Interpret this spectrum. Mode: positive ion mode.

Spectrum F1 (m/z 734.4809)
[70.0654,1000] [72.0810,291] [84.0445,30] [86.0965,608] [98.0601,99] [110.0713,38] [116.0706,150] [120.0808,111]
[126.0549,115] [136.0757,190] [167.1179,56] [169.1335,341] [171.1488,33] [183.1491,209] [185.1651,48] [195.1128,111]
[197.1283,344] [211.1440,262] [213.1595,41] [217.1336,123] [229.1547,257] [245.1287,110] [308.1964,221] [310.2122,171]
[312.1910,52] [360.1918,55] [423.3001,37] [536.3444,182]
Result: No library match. Formula: undetermined. Small ions: 169.1335 C9H17N2O+, 167.1179 C9H15N2O+, 136.0757 C8H10NO+, 126.0549 C6H8NO2+, 120.0808 C8H10N+, 116.0706 C5H10NO2+, 98.0601 C5H8NO+, 86.0965 C5H12N+, 72.0810 C4H10N+, 70.0654 C4H8N+. Eluted at 4.7 min.

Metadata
Source given for the study: food fermentation metagenome
Instrument: Q Exactive
Preparation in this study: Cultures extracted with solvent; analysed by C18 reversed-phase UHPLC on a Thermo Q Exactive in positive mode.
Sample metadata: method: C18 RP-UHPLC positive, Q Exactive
Dataset: cheese cultures - Jan 2018
